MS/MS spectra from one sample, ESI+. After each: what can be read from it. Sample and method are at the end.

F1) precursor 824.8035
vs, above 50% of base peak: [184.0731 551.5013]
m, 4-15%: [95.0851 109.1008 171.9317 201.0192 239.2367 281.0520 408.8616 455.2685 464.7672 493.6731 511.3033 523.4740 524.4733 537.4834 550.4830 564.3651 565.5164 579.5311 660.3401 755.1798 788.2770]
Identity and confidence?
By mass alone: 109.1008 C8H13+, 95.0851 C7H11+. Retention time: 72.8 min.

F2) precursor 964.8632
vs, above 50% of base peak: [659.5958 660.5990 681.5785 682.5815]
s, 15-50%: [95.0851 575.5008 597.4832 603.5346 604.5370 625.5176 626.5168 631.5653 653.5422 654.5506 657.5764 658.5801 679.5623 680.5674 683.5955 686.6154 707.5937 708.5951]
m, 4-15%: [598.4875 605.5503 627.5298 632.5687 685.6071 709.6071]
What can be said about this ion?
Tentative composition C63H114NO5+. This scan alone may not settle the call. Estimated probability 0.73. Retention time: 72.7 min.
Annotated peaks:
  95.0851 C7H11+
  575.5008 C37H67O4+
  603.5346 C39H71O4+
  605.5503 C39H73O4+
  625.5176 C41H69O4+
  631.5653 C41H75O4+
  659.5958 C43H79O4+
  679.5623 C45H75O4+
  681.5785 C45H77O4+
  683.5955 C45H79O4+
  707.5937 C47H79O4+

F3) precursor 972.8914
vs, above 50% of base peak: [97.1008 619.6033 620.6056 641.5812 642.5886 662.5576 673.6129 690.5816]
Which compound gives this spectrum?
Tentative composition C62H118NO6+. Retention time: 72.9 min.

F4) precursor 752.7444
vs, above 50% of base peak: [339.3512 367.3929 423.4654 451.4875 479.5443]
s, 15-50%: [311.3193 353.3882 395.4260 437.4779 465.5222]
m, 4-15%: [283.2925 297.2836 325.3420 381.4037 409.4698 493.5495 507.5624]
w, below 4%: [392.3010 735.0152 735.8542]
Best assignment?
Tentative composition C48H98NO4+. Retention time: 72.6 min.

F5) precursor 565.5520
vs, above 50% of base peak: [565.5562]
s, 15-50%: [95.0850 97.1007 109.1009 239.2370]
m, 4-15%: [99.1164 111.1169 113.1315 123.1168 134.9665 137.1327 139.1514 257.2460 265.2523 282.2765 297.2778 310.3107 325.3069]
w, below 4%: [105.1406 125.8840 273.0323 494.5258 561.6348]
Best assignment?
Candidate ion formulas, none certain: C37H73O3+ 0.83. The first would be C37H72O3 as [M+H]+. If C37H73O3+: peaks explained: 297.2778 C19H37O2+, 265.2523 C18H33O+, 239.2370 C16H31O+, 137.1327 C10H17+, 123.1168 C9H15+, 113.1315 C8H17+, 111.1169 C8H15+, 109.1009 C8H13+, 99.1164 C7H15+, 97.1007 C7H13+, 95.0850 C7H11+. Retention time: 73.2 min.

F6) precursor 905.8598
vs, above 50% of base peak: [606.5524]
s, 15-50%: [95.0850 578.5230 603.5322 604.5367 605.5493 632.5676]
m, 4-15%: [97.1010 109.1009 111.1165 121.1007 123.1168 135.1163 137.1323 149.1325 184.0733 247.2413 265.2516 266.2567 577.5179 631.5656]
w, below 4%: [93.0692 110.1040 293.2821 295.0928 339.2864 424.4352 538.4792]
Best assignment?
Tentative composition C57H113N2O5+. This scan alone may not settle the call. Retention time: 73.0 min.

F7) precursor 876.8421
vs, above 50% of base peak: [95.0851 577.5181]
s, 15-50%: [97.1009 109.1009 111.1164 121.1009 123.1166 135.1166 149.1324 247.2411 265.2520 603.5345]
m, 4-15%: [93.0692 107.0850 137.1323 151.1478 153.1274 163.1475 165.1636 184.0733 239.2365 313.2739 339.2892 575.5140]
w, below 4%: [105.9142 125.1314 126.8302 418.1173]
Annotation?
By mass alone: 165.1636 C12H21+, 163.1475 C12H19+, 153.1274 C10H17O+, 151.1478 C11H19+, 149.1324 C11H17+, 137.1323 C10H17+, 135.1166 C10H15+, 123.1166 C9H15+, 121.1009 C9H13+, 111.1164 C8H15+, 109.1009 C8H13+, 107.0850 C8H11+, 97.1009 C7H13+, 95.0851 C7H11+, 93.0692 C7H9+. Retention time: 72.7 min.

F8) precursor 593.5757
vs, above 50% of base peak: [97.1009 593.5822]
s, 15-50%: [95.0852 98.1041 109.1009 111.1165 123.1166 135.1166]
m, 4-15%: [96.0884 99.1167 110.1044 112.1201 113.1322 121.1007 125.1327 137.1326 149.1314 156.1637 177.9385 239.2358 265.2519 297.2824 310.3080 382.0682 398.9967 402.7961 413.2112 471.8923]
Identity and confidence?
By mass alone: 137.1326 C10H17+, 135.1166 C10H15+, 125.1327 C9H17+, 123.1166 C9H15+, 121.1007 C9H13+, 113.1322 C8H17+, 111.1165 C8H15+, 109.1009 C8H13+, 99.1167 C7H15+, 97.1009 C7H13+, 95.0852 C7H11+. Retention time: 73.1 min.

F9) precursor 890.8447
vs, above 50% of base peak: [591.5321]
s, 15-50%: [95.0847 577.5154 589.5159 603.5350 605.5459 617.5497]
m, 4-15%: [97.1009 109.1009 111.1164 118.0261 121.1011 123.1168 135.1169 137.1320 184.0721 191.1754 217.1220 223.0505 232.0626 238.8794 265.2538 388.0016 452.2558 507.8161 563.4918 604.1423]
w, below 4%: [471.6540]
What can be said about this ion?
Tentative composition C57H112NO5+. Retention time: 73.0 min.
Annotated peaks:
  95.0847 C7H11+
  97.1009 C7H13+
  109.1009 C8H13+
  111.1164 C8H15+
  121.1011 C9H13+
  123.1168 C9H15+
  135.1169 C10H15+
  137.1320 C10H17+
  184.0721 C9H12O4+•
  217.1220 C14H17O2+
  591.5321 C38H71O4+

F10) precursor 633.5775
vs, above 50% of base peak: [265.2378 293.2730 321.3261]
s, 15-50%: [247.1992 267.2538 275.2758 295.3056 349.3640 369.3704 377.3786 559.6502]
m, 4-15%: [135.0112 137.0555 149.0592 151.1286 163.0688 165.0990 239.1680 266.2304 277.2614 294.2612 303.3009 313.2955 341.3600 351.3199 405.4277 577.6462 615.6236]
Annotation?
Tentative composition C41H77O4+. This scan alone may not settle the call. Retention time: 72.7 min.

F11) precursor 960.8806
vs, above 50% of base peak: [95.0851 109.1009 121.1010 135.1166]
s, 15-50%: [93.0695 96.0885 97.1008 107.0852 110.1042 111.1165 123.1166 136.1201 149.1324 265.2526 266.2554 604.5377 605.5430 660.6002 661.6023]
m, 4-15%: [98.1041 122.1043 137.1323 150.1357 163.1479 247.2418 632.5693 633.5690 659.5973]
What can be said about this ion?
Tentative composition C61H116NO6+. Retention time: 72.6 min.

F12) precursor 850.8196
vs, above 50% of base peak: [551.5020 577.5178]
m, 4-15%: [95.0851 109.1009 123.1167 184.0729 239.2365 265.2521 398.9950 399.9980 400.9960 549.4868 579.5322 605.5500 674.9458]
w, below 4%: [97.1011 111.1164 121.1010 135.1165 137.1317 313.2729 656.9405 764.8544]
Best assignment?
Tentative composition C54H108NO5+. This scan alone may not settle the call. Some main peaks are unassigned, so the spectrum may be mixed. Retention time: 72.7 min.

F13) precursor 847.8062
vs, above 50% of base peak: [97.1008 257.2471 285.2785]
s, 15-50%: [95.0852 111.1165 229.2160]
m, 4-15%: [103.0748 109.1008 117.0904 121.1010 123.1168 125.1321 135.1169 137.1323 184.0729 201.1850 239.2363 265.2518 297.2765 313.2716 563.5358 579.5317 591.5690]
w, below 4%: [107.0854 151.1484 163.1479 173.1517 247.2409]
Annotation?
Tentative composition C55H107O5+. Retention time: 73.1 min.
Annotated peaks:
  95.0852 C7H11+
  97.1008 C7H13+
  103.0748 C5H11O2+
  109.1008 C8H13+
  111.1165 C8H15+
  117.0904 C6H13O2+
  121.1010 C9H13+
  123.1168 C9H15+
  125.1321 C9H17+
  135.1169 C10H15+
  137.1323 C10H17+
  184.0729 C9H12O4+•
  201.1850 C12H25O2+
  229.2160 C14H29O2+
  239.2363 C16H31O+
  257.2471 C16H33O2+
  265.2518 C18H33O+
  285.2785 C18H37O2+
  579.5317 C37H71O4+
  591.5690 C39H75O3+

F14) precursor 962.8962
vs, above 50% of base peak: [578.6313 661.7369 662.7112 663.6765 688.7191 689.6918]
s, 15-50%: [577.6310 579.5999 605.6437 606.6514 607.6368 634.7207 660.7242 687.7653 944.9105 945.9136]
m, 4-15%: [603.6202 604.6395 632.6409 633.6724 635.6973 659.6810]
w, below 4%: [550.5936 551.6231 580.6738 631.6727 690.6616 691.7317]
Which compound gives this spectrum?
Tentative composition C61H118NO6+. The selected precursor is its M+2 isotope peak. Retention time: 73.1 min.

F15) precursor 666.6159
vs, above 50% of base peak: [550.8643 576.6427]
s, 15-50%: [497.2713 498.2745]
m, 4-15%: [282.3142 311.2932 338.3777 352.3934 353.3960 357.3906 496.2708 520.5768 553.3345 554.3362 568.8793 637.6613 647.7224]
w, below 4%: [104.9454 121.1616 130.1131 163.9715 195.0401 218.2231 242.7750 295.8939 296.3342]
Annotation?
Tentative composition C45H80NO2+. This scan alone may not settle the call. Some main peaks are unassigned, so the spectrum may be mixed. Retention time: 72.9 min.

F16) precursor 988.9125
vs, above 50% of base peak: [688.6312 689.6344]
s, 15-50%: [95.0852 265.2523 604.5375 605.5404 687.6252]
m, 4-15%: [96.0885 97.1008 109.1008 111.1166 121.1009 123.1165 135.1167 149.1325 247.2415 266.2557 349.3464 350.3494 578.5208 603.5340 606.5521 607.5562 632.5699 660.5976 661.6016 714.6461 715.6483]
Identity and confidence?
Tentative composition C63H120NO6+. The selected precursor is its M+2 isotope peak. Retention time: 73.2 min.

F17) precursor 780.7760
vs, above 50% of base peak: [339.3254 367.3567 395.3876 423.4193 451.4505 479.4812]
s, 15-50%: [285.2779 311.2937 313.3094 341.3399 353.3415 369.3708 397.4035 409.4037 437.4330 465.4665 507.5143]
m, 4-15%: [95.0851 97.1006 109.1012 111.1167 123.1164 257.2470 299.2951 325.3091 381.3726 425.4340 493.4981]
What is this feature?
Tentative composition C50H102NO4+. Retention time: 73.2 min.
Annotated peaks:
  95.0851 C7H11+
  97.1006 C7H13+
  109.1012 C8H13+
  111.1167 C8H15+
  123.1164 C9H15+
  257.2470 C16H33O2+
  285.2779 C18H37O2+
  299.2951 C19H39O2+
  311.2937 C20H39O2+
  313.3094 C20H41O2+
  325.3091 C21H41O2+
  339.3254 C22H43O2+
  341.3399 C22H45O2+
  353.3415 C23H45O2+
  367.3567 C24H47O2+
  369.3708 C24H49O2+
  381.3726 C25H49O2+
  395.3876 C26H51O2+
  397.4035 C26H53O2+
  409.4037 C27H53O2+
  423.4193 C28H55O2+
  425.4340 C28H57O2+
  437.4330 C29H57O2+
  451.4505 C30H59O2+
  465.4665 C31H61O2+
  479.4812 C32H63O2+
  493.4981 C33H65O2+
  507.5143 C34H67O2+

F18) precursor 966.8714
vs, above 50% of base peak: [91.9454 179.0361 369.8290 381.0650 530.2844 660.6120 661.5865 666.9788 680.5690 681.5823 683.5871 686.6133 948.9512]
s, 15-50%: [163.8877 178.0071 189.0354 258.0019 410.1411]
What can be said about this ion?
Tentative composition C63H114NO5+. The selected precursor is its M+2 isotope peak. Retention time: 72.8 min.

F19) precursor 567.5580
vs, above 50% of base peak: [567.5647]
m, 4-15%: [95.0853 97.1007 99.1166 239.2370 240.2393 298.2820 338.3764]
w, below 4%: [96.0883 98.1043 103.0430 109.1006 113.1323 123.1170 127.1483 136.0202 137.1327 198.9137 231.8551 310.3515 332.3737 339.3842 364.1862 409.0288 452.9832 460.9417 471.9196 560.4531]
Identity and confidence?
By mass alone: 137.1327 C10H17+, 127.1483 C9H19+, 123.1170 C9H15+, 113.1323 C8H17+, 109.1006 C8H13+, 99.1166 C7H15+, 97.1007 C7H13+, 95.0853 C7H11+. Retention time: 73.1 min.

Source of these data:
Sample origin: Homo sapiens
Acquired on: LTQ Orbitrap Velos
Preparation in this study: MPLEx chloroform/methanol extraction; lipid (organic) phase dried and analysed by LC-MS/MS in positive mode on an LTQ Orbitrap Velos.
Material: Calu-3 2B4 cells
Treatment: MERS-CoV expressing RFP infection
Method: lipidomics, positive mode
Time: 7 hours
Dataset: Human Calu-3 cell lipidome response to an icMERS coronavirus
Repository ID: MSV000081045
